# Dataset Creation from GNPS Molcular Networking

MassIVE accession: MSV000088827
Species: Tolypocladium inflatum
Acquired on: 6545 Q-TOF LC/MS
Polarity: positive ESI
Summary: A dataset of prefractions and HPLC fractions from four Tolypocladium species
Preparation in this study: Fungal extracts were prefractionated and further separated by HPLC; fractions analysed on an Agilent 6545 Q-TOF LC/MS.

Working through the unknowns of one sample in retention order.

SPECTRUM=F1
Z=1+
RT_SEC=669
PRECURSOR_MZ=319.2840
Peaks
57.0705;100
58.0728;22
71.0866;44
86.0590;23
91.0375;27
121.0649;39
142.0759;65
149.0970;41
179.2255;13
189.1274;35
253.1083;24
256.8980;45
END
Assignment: Composition C18H39O4+; not identified further. A better scan would help confirm this.

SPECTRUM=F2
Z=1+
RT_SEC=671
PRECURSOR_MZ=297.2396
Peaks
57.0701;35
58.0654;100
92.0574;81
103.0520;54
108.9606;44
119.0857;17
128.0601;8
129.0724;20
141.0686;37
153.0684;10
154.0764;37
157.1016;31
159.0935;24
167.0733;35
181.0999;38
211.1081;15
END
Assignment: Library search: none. Formula: undetermined. Fragments with one fitting formula: 58.0654 C3H8N+, 57.0701 C4H9+.

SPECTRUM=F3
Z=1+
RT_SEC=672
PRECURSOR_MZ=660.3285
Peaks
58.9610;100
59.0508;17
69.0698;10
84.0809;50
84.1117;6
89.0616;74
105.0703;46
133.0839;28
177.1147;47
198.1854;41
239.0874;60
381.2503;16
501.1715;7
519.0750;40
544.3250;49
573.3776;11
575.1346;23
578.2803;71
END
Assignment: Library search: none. Formula: undetermined. Fragments with one fitting formula: 84.0809 C5H10N+, 69.0698 C5H9+. Often a marker: 84.0809 (lysine or pipecolate immonium); isomers are possible.

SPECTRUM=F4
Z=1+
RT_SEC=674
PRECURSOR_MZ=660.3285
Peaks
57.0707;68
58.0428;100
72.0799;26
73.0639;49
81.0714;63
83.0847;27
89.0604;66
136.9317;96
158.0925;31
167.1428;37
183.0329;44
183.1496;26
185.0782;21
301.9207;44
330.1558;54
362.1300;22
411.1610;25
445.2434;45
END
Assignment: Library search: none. Formula: undetermined. Fragments with one fitting formula: 167.1428 C11H19O+, 158.0925 C6H12N3O2+.

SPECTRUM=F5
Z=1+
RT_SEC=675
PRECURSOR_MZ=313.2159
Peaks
55.0546;41 <C4H7+>
59.0486;37 <C3H7O+>
69.0700;53 <C5H9+>
91.0540;49 <C7H7+>
95.0864;78
115.0743;41 <C6H11O2+>
117.0686;58
129.0700;79 <C10H9+>
131.0851;91 <C10H11+>
141.0687;60 <C11H9+>
145.0637;45 <C10H9O+>
147.1172;38 <C11H15+>
156.0929;37 <C12H12+•>
157.1017;45 <C12H13+>
169.1015;100 <C13H13+>
171.1168;54 <C13H15+>
183.1156;40 <C14H15+>
211.1482;99 <C16H19+>
END
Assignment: Ion C21H29O2+, likely [M+H]+ of C21H28O2; structure open. Estimated probability 0.71.

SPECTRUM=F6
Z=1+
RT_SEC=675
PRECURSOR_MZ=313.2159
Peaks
57.0711;37
68.0559;29
69.0696;44 <C5H9+>
91.0533;54 <C7H7+>
116.0611;58 <C9H8+•>
117.0700;63 <C9H9+>
128.0624;59 <C10H8+•>
129.0662;33
131.0864;100
141.0694;53 <C11H9+>
142.0788;38
152.0629;42
153.0701;61 <C12H9+>
154.0753;40
155.0848;37 <C12H11+>
167.0836;39
169.1013;47 <C13H13+>
181.1011;93 <C14H13+>
END
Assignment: Ion C21H29O2+, likely [M+H]+ of C21H28O2; structure open. Estimated probability 0.77.
Structure candidates for C21H28O2 [M+H]+, most likely first: C#CCC12CCC(O)CC1=CCC1C3CCC(=O)C3(C)CCC12 0.15; not listed 0.85

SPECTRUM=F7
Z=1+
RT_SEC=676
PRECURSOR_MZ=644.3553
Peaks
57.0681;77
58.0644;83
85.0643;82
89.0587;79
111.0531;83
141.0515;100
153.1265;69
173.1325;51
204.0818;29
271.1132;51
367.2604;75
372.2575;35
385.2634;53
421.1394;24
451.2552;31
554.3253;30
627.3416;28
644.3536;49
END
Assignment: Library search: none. Formula: undetermined. Fragments with one fitting formula: 173.1325 C13H17+, 85.0643 C5H9O+.

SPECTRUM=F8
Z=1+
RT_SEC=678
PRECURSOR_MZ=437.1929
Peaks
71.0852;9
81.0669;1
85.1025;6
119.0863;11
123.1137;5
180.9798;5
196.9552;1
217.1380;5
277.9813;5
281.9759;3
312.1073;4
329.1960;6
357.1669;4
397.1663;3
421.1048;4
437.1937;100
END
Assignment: Composition C24H30NaO6+; not identified further. This ion alone may not settle the call.

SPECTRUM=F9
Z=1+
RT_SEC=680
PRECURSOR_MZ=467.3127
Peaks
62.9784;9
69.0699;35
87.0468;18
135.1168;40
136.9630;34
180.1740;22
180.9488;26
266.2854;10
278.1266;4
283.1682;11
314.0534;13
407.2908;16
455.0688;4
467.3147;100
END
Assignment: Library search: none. Candidate ion formulas, none certain: C23H48O7P+ 0.39. Mass differences fit C2H4O2 to 407.2908. Fragments with one fitting formula: 135.1168 C10H15+, 69.0699 C5H9+.

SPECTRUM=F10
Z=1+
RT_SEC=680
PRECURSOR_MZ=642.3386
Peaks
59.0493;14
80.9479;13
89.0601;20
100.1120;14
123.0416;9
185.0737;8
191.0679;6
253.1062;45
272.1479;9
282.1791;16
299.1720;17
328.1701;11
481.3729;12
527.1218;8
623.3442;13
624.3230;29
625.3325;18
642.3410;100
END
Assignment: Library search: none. Formula: undetermined. Fragments with one fitting formula: 100.1120 C6H14N+, 89.0601 C4H9O2+, 59.0493 C3H7O+. Often a marker: 89.0601 (polyethylene glycol unit); isomers are possible.

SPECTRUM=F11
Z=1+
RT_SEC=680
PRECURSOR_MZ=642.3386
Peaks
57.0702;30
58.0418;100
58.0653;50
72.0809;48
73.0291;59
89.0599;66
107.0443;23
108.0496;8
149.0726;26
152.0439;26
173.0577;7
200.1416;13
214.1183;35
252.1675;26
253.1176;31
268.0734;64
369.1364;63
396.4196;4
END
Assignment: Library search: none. Formula: undetermined. Fragments with one fitting formula: 89.0599 C4H9O2+, 72.0809 C4H10N+, 58.0653 C3H8N+, 57.0702 C4H9+. Often a marker: 89.0599 (polyethylene glycol unit); isomers are possible.

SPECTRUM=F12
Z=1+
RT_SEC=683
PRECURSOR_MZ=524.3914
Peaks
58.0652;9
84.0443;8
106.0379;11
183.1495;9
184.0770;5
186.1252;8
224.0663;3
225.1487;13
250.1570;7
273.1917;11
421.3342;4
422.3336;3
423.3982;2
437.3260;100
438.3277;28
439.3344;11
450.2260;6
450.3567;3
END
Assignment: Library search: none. Formula: undetermined. Fragments with one fitting formula: 84.0443 C4H6NO+, 58.0652 C3H8N+.

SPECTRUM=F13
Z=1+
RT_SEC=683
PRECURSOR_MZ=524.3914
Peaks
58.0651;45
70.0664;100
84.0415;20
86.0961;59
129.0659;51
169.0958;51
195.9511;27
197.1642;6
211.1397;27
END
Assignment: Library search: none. Formula: undetermined. Fragments with one fitting formula: 129.0659 C5H9N2O2+, 86.0961 C5H12N+, 58.0651 C3H8N+. Often a marker: 86.0961 (leucine or isoleucine immonium); isomers are possible.

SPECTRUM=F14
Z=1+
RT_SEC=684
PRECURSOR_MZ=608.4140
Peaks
57.0706;25 <C4H9+>
58.0645;15 <C3H8N+>
61.0289;15 <C2H5O2+>
67.0550;25 <C5H7+>
69.0701;100 <C5H9+>
81.0703;35 <C6H9+>
85.0279;16 <C4H5O2+>
89.0593;18
91.0537;33 <C7H7+>
93.0703;15 <C7H9+>
95.0860;35 <C7H11+>
133.1008;19 <C10H13+>
145.1004;17 <C11H13+>
157.1006;91 <C12H13+>
159.1153;44
160.1184;14
192.1084;14
197.1317;21 <C15H17+>
END
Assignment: Best ion formula, uncertain: C34H58NO8+. Estimated probability 0.56.

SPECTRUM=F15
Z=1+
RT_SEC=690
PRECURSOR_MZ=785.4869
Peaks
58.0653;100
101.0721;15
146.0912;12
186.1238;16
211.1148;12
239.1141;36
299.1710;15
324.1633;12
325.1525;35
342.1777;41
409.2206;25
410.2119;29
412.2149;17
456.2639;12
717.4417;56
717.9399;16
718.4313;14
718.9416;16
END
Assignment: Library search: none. Formula: undetermined. Fragments with one fitting formula: 58.0653 C3H8N+.

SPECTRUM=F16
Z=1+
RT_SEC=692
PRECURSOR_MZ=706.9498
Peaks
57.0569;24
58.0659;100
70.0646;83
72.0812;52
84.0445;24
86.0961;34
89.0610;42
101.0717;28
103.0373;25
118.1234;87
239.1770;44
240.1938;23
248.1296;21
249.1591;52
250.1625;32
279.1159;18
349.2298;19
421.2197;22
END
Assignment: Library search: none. Formula: undetermined. Fragments with one fitting formula: 86.0961 C5H12N+, 84.0445 C4H6NO+, 72.0812 C4H10N+, 70.0646 C4H8N+. Often a marker: 86.0961 (leucine or isoleucine immonium), 84.0445 (glutamate or glutamine fragment), 70.0646 (proline immonium); isomers are possible.

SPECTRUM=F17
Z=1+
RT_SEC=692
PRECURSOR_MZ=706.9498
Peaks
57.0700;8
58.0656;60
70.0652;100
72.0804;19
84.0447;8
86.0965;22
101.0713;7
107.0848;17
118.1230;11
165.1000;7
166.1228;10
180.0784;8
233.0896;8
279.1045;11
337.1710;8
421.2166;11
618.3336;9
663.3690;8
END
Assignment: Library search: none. Formula: undetermined. Fragments with one fitting formula: 166.1228 C10H16NO+, 118.1230 C6H16NO+, 101.0713 C4H9N2O+, 86.0965 C5H12N+, 84.0447 C4H6NO+, 72.0804 C4H10N+, 70.0652 C4H8N+, 57.0700 C4H9+. Often a marker: 86.0965 (leucine or isoleucine immonium), 70.0652 (proline immonium); isomers are possible.

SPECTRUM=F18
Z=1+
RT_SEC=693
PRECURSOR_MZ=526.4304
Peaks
57.0708;24
71.0861;10 <C5H11+>
73.0661;18
85.1012;19 <C6H13+>
89.0605;100
109.0987;5
159.0960;3
163.0773;11
186.0459;13
END
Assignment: Ion C27H60NO8+, likely [M+NH4]+ of C27H56O8; structure open. A better scan would help confirm this. Estimated probability 0.83.
Structure candidates for C27H56O8 [M+NH4]+, most likely first: CCCCCCCCCCCCCOCCOCCOCCOCCOCCOCCOCCO 0.21; CCCCCCCCCCCC(C)OCCOCCOCCOCCOCCOCCOCCO (in silico) 0.05; not listed 0.74

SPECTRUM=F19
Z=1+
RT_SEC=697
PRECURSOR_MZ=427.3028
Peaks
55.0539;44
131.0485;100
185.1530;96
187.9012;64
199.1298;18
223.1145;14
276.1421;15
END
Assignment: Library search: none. Formula: undetermined. Fragments with one fitting formula: 131.0485 C9H7O+, 55.0539 C4H7+.

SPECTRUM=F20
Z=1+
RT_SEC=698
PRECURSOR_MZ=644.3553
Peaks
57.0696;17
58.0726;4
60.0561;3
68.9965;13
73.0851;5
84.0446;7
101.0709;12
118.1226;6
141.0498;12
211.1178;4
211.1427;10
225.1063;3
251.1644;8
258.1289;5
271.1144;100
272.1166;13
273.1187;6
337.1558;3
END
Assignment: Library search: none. Formula: undetermined. Fragments with one fitting formula: 118.1226 C6H16NO+, 101.0709 C4H9N2O+, 84.0446 C4H6NO+, 57.0696 C4H9+.

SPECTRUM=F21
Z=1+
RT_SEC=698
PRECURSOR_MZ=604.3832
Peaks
57.0703;8 <C4H9+>
79.0531;4
87.0434;47 <C4H7O2+>
121.0646;15 <C8H9O+>
133.0843;17
164.0783;3
177.1269;100 <C12H17O+>
178.1315;25
192.1757;14
207.0990;36
207.8785;3
243.0056;9
263.1722;8
335.1901;9
367.8861;6
403.2482;4
538.1155;6
541.0869;4
END
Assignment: Tentatively Cc1cc(CCC(=O)OCCOCCOCCOC(=O)CCc2cc(C)c(O)c(C(C)(C)C)c2)cc(C(C)(C)C)c1O (C34H50O8, [M+NH4]+). Likely class: Benzene and substituted derivatives. Estimated probability 0.70.
Structure candidates for C34H50O8 [M+NH4]+, most likely first: Cc1cc(CCC(=O)OCCOCCOCCOC(=O)CCc2cc(C)c(O)c(C(C)(C)C)c2)cc(C(C)(C)C)c1O 0.70; not listed 0.30

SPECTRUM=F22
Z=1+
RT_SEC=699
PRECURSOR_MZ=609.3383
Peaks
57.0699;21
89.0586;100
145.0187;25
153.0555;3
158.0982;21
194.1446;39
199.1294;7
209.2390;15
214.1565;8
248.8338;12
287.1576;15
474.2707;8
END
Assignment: Composition C34H50NaO8+; not identified further. This ion alone may not settle the call. Some main peaks are unassigned, so the spectrum may be mixed.

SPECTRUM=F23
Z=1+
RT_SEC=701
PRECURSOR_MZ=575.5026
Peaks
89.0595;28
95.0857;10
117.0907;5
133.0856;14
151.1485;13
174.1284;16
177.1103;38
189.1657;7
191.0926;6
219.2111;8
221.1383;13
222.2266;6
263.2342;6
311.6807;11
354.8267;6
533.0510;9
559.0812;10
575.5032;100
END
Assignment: Composition C37H67O4+; not identified further. A better scan would help confirm this.

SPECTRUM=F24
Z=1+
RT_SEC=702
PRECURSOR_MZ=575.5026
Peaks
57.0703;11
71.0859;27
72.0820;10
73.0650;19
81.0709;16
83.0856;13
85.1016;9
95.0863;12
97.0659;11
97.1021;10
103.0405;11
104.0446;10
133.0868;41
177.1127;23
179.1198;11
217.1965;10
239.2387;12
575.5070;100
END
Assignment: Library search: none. Formula: undetermined. Fragments with one fitting formula: 83.0856 C6H11+, 73.0650 C4H9O+, 71.0859 C5H11+.

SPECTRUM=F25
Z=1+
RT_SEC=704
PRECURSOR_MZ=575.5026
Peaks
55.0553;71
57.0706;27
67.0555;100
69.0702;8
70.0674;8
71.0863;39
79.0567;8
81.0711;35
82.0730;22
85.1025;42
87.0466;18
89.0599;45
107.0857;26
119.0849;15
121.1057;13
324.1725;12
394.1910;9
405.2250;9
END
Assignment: Best ion formula, uncertain: C37H67O4+.
